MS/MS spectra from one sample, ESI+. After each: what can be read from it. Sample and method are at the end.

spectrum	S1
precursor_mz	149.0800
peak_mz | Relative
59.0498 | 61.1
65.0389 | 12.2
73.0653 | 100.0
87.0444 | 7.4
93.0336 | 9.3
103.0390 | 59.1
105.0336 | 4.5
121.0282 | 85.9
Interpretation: [M+H]+ of C6H12O4, probably Kethoxal, CCOC(C)C(=O)C(O)O. Class: Carboxylic acids and derivatives. RT 3.3 min.
Ranked candidates for C6H12O4 [M+H]+: 0.73 Kethoxal, CCOC(C)C(=O)C(O)O | 0.27 something else
Peak assignments: m/z 59.0498 C3H7O+ (loss of C3H6O3) | m/z 65.0389 C5H5+ (loss of CH8O4) | m/z 73.0653 C4H9O+ (loss of C2H4O3) | m/z 87.0444 C4H7O2+ (loss of C2H6O2) | m/z 103.0390 C4H7O3+ (loss of C2H6O)

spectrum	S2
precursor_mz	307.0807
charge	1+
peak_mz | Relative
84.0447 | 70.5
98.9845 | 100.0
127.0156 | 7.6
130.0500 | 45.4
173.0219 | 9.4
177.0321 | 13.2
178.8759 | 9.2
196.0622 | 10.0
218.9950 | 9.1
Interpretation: Low-mass fragments fit 130.0500 C5H8NO3+, 84.0447 C4H6NO+. Possible markers: 84.0447 (glutamate or glutamine fragment). Formula: undetermined. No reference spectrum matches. RT 3.1 min.

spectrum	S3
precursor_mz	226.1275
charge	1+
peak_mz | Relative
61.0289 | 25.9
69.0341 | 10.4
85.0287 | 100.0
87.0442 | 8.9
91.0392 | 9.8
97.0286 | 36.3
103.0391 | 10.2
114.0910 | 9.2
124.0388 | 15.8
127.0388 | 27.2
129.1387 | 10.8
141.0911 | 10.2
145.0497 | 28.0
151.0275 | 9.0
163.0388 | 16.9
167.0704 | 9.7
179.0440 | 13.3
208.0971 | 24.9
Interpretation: [M+NH4]+ of C8H16O6; a weak lead is Eleutheroside C, CCOC1OC(CO)C(O)C(O)C1O or something close to it. Class: Organooxygen compounds. RT 3.0 min.
Ranked candidates for C8H16O6 [M+NH4]+: 0.28 Eleutheroside C, CCOC1OC(CO)C(O)C(O)C1O | 0.04 5-ethoxy-2-(hydroxymethyl)oxane-3,4,5-triol, CCOC1(O)COC(CO)C(O)C1O | 0.68 something else
Peak assignments: m/z 61.0289 C2H5O2+ | m/z 69.0341 C4H5O+ | m/z 85.0287 C4H5O2+ | m/z 87.0442 C4H7O2+ | m/z 91.0392 C3H7O3+ | m/z 97.0286 C5H5O2+ | m/z 103.0391 C4H7O3+ | m/z 127.0388 C6H7O3+ (loss of C2H13NO3) | m/z 145.0497 C6H9O4+ (loss of C2H11NO2)

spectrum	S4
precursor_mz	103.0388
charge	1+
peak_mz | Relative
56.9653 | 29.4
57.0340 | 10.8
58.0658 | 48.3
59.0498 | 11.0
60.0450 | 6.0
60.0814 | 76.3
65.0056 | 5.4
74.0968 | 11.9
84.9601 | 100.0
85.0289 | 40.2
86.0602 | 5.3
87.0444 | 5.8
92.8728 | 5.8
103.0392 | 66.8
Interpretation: Best ion formula, uncertain: C4H7O3+. RT 3.2 min.

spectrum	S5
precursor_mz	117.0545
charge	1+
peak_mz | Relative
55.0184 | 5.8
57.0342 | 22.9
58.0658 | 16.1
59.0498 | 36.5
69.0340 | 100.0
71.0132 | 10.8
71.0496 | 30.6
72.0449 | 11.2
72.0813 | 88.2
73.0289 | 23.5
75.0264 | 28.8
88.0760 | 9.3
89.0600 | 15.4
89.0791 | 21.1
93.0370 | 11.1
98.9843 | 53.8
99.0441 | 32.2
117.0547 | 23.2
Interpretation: C5H9O3+; most likely C5H8O3 as [M+H]+. No structure assigned. RT 3.7 min.
Peak assignments: m/z 55.0184 C3H3O+ (loss of C2H6O2) | m/z 57.0342 C3H5O+ (loss of C2H4O2) | m/z 59.0498 C3H7O+ (loss of C2H2O2) | m/z 69.0340 C4H5O+ (loss of CH4O2) | m/z 71.0132 C3H3O2+ (loss of C2H6O) | m/z 71.0496 C4H7O+ (loss of CH2O2) | m/z 73.0289 C3H5O2+ (loss of C2H4O) | m/z 89.0600 C4H9O2+ (loss of CO) | m/z 99.0441 C5H7O2+ (loss of H2O) | m/z 117.0547 C5H9O3+ (precursor)

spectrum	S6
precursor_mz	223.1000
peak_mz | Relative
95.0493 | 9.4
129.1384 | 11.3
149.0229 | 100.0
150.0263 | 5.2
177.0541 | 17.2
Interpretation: Formula: undetermined. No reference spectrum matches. RT 3.3 min.

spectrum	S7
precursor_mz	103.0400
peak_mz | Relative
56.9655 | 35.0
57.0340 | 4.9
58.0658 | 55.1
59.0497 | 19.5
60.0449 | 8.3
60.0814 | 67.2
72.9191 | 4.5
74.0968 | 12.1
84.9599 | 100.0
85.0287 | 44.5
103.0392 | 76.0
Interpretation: Losses from the precursor: H2O to 85.0287, CO2 to 59.0497. Low-mass fragments fit 85.0287 C4H5O2+, 59.0497 C3H7O+. Possible markers: 85.0287 (the acylcarnitine marker). Formula: undetermined. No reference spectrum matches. RT 3.3 min.

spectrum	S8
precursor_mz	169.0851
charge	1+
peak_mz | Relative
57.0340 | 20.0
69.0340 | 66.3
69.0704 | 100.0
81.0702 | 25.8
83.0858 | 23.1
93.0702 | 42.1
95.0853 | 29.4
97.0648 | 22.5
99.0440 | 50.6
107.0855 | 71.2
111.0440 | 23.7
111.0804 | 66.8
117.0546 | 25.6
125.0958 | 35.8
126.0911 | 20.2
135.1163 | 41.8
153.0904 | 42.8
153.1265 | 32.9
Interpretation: C9H13O3+; most likely C9H12O3 as [M+H]+. No structure assigned. RT 3.2 min.
Peak assignments: m/z 57.0340 C3H5O+ | m/z 69.0340 C4H5O+ | m/z 69.0704 C5H9+ | m/z 81.0702 C6H9+ (loss of C3H4O3) | m/z 83.0858 C6H11+ (loss of C3H2O3) | m/z 93.0702 C7H9+ (loss of C2H4O3) | m/z 95.0853 C7H11+ (loss of C2H2O3) | m/z 97.0648 C6H9O+ (loss of C3H4O2) | m/z 99.0440 C5H7O2+ (loss of C4H6O) | m/z 107.0855 C8H11+ (loss of CH2O3) | m/z 111.0440 C6H7O2+ (loss of C3H6O) | m/z 111.0804 C7H11O+ (loss of C2H2O2) | m/z 117.0546 C5H9O3+ (loss of C4H4) | m/z 125.0958 C8H13O+ (loss of CO2)

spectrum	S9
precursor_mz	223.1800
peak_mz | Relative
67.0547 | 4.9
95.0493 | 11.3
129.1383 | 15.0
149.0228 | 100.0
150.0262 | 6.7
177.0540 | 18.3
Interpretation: Best ion formula, uncertain: C13H23N2O+. This spectrum alone may not be enough to confirm it. Some main peaks are unassigned, so the spectrum may be mixed. RT 3.2 min.

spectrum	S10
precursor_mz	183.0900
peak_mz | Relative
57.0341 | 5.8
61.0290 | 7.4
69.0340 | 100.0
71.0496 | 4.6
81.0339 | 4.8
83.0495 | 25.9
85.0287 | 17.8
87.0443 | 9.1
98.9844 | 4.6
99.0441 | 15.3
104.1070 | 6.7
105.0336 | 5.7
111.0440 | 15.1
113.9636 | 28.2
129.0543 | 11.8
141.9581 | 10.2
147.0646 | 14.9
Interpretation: Low-mass fragments fit 129.0543 C6H9O3+, 111.0440 C6H7O2+, 104.1070 C5H14NO+, 61.0290 C2H5O2+. Formula: undetermined. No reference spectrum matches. RT 3.0 min.

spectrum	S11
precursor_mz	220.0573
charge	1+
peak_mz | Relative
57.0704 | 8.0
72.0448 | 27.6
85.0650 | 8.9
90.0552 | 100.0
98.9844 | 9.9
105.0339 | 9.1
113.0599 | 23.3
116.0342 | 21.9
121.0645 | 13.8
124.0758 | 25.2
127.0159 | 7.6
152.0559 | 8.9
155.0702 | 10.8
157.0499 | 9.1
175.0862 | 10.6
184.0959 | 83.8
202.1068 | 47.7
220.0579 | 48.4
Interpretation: C9H11NNaO4+; most likely C9H11NO4 as [M+Na]+. No structure assigned. This ion alone may not settle the call. RT 2.9 min.
Peak assignments: m/z 57.0704 C4H9+ | m/z 72.0448 C3H6NO+ | m/z 85.0650 C5H9O+ | m/z 90.0552 C3H8NO2+ | m/z 105.0339 C7H5O+ | m/z 113.0599 C6H9O2+ | m/z 116.0342 C4H6NO3+ | m/z 121.0645 C8H9O+ (loss of CH2NNaO3) | m/z 124.0758 C7H10NO+ (loss of C2HNaO3) | m/z 127.0159 C7H4NaO+ (loss of C2H7NO3) | m/z 155.0702 C8H11O3+ (loss of CNNaO) | m/z 157.0499 C7H9O4+ (loss of C2H2NNa) | m/z 220.0579 C9H11NNaO4+ (precursor)

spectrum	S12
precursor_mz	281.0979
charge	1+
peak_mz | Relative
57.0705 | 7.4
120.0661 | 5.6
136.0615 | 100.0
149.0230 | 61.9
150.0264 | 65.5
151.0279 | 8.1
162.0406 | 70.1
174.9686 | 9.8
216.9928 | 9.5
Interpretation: [M+H]+ of C10H12N6O4; best candidate, uncertain: 3-hydroxy-2-(7H-purin-6-ylcarbamoylamino)butanoic acid, CC(O)C(NC(=O)Nc1ncnc2nc[nH]c12)C(=O)O. RT 3.2 min.
Ranked candidates for C10H12N6O4 [M+H]+: 0.57 3-hydroxy-2-(7H-purin-6-ylcarbamoylamino)butanoic acid, CC(O)C(NC(=O)Nc1ncnc2nc[nH]c12)C(=O)O | 0.04 CC(O)C(NC(=O)Nc1ncnc2[nH]ncc12)C(=O)O | 0.39 something else
Peak assignments: m/z 57.0705 C4H9+ | m/z 120.0661 C4H10NO3+ | m/z 136.0615 C5H6N5+ | m/z 162.0406 C6H4N5O+

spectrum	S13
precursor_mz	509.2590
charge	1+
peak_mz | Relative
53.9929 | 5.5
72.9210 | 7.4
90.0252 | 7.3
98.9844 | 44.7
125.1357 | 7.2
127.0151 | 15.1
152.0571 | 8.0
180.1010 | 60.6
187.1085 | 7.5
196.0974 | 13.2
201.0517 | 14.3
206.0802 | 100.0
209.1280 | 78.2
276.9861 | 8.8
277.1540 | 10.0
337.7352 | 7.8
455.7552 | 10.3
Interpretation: [M+H]+ of C24H36N4O8; a weak lead is CCC1(C)Oc2cc(ccc2OC)C(O)C(NC)C(=O)NC(C(C)C)C(=O)NC1C(=O)NCC(=O)O or something close to it. RT 2.6 min.
Ranked candidates for C24H36N4O8 [M+H]+: 0.25 CCC1(C)Oc2cc(ccc2OC)C(O)C(NC)C(=O)NC(C(C)C)C(=O)NC1C(=O)NCC(=O)O | 0.08 CCC1(C)Oc2cc(ccc2O)C(O)C(N(C)C)C(=O)NC(C(C)C)C(=O)NC1C(=O)NCC(=O)O (in silico) | 0.67 something else
Peak assignments: m/z 180.1010 C10H14NO2+ | m/z 187.1085 C8H15N2O3+ | m/z 196.0974 C10H14NO3+ | m/z 206.0802 C11H12NO3+ | m/z 209.1280 C11H17N2O2+ | m/z 277.1540 C15H21N2O3+

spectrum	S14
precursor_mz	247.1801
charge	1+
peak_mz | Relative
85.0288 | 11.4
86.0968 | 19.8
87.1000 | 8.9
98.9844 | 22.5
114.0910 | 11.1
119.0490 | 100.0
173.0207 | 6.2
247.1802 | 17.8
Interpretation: Best ion formula, uncertain: C15H23N2O+. Class: Benzene and substituted derivatives. RT 3.0 min.
Peak assignments: m/z 86.0968 C5H12N+ | m/z 114.0910 C6H12NO+ | m/z 119.0490 C8H7O+ | m/z 247.1802 C15H23N2O+ (precursor)

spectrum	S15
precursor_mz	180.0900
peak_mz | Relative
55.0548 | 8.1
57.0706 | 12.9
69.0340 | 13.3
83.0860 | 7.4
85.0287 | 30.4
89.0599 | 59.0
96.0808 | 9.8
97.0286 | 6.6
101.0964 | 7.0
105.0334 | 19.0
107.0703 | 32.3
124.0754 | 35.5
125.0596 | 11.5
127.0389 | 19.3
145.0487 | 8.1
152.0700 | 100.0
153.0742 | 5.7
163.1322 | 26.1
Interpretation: Low-mass fragments fit 125.0596 C7H9O2+, 124.0754 C7H10NO+, 101.0964 C6H13O+, 55.0548 C4H7+. Formula: undetermined. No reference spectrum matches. RT 3.2 min.

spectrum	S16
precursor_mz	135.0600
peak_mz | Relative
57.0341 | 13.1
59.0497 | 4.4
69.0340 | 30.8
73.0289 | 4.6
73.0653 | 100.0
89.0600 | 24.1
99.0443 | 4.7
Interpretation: Low-mass fragments fit 73.0653 C4H9O+, 57.0341 C3H5O+. Formula: undetermined. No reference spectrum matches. RT 3.2 min.

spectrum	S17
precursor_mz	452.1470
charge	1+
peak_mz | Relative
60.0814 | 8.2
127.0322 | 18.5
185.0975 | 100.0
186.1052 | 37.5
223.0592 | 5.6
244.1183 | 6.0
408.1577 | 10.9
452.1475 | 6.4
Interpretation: Losses from the precursor: CO2 to 408.1577. Candidate ion formulas, none certain: C20H26N3O7S+, score 0.72. Top candidate: [M+H]+ of C20H25N3O7S. Assuming C20H26N3O7S+: peaks explained: 408.1577 C19H26N3O5S+, 244.1183 C11H18NO5+, 223.0592 C11H11O5+, 186.1052 C8H16N3S+, 127.0322 C5H7N2S+, 60.0814 C3H10N+. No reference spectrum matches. RT 3.2 min.

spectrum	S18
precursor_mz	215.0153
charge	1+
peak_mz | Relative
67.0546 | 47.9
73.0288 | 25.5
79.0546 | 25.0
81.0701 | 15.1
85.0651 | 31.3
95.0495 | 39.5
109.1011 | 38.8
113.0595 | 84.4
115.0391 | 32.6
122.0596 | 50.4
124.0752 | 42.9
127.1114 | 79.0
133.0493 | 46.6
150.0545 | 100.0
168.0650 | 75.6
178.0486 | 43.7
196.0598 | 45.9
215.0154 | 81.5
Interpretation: The ion is C6H8NaO7+. This ion alone may not settle the call. Some main peaks are unassigned, so the spectrum may be mixed. RT 3.2 min.

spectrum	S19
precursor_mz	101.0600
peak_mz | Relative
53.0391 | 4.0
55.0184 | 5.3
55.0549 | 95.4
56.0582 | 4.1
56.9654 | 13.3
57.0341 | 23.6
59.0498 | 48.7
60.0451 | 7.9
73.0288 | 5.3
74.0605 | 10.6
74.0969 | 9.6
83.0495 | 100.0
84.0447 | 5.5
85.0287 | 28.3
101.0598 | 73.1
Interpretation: Losses from the precursor: H2O to 83.0495, C2H2O to 59.0498, CH2O2 to 55.0549. Low-mass fragments fit 85.0287 C4H5O2+, 83.0495 C5H7O+, 73.0288 C3H5O2+, 59.0498 C3H7O+, 55.0184 C3H3O+. Formula: undetermined. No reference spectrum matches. RT 3.0 min.

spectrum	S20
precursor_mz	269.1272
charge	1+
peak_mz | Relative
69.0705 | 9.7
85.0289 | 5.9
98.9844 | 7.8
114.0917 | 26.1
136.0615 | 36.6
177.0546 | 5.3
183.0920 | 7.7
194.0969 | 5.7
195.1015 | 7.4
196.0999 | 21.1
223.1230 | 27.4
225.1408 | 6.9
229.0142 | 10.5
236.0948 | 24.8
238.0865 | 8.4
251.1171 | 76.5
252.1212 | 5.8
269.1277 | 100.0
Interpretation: C16H17N2O2+; most likely C16H16N2O2 as [M+H]+. No structure assigned. RT 3.5 min.
Ranked candidates for C16H16N2O2 [M+H]+: 0.30 Rugulovasine B, CNC1Cc2c[nH]c3cccc(c23)C12C=C(C)C(=O)O2 | 0.18 CC1=CC2(O)c3cccc4[nH]cc(c34)CC2N(C)C1=O | 0.07 CN1CC(C(=O)O)=CC2c3cccc4[nH]cc(c34)CC21 | 0.45 something else
Peak assignments: m/z 69.0705 C5H9+ | m/z 85.0289 C4H5O2+ | m/z 114.0917 C6H12NO+ | m/z 183.0920 C12H11N2+ (loss of C4H6O2) | m/z 194.0969 C14H12N+ (loss of C2H5NO2) | m/z 196.0999 C13H12N2+• | m/z 223.1230 C15H15N2+ (loss of CH2O2) | m/z 236.0948 C15H12N2O+• | m/z 238.0865 C15H12NO2+ (loss of CH5N) | m/z 251.1171 C16H15N2O+ (loss of H2O) | m/z 269.1277 C16H17N2O2+ (precursor)

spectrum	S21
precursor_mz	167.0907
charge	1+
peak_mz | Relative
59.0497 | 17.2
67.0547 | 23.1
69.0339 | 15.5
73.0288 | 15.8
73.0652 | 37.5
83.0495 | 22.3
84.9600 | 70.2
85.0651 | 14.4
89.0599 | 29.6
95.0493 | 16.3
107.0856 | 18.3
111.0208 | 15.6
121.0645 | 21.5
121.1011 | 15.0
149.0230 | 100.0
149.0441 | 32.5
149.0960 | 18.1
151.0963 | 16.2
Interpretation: Low-mass fragments fit 121.1011 C9H13+, 107.0856 C8H11+, 89.0599 C4H9O2+, 73.0652 C4H9O+, 67.0547 C5H7+, 59.0497 C3H7O+. Possible markers: 89.0599 (polyethylene glycol unit). Formula: undetermined. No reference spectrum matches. RT 3.1 min.

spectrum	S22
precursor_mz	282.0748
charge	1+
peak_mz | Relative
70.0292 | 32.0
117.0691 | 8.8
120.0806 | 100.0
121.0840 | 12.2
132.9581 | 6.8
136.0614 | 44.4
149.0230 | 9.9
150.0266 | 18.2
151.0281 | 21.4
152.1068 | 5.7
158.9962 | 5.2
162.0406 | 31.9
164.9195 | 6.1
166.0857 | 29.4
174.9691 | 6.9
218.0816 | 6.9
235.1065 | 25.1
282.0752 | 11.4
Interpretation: Low-mass fragments fit 120.0806 C8H10N+, 117.0691 C9H9+, 70.0292 C3H4NO+. Possible markers: 120.0806 (phenylalanine immonium). Formula: undetermined. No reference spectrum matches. RT 3.7 min.

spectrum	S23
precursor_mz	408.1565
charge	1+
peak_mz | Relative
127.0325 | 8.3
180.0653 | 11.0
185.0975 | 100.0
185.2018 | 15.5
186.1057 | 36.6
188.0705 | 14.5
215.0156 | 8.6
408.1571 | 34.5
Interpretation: Candidate ion formulas, none certain: C19H26N3O5S+, score 0.18. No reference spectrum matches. RT 2.8 min.

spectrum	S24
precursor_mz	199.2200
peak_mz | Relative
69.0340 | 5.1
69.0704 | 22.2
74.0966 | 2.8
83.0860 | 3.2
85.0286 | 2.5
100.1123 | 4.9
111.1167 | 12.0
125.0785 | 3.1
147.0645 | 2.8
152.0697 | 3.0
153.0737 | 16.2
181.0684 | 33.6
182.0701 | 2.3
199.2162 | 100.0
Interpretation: Formula: undetermined. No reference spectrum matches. RT 3.1 min.

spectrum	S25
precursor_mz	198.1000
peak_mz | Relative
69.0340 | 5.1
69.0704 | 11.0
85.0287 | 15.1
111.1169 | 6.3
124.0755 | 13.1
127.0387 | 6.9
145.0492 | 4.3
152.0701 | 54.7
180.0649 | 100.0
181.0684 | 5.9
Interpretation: Low-mass fragments fit 127.0387 C6H7O3+, 124.0755 C7H10NO+, 69.0704 C5H9+. Formula: undetermined. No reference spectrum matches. RT 3.2 min.

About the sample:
The study covers: Bacteria, Fungi
Instrument: Q Exactive Plus
Study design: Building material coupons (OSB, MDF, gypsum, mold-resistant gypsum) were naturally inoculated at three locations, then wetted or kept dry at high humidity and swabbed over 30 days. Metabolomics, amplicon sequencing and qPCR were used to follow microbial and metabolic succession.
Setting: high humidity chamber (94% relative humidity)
Material: building material coupon swab
Project: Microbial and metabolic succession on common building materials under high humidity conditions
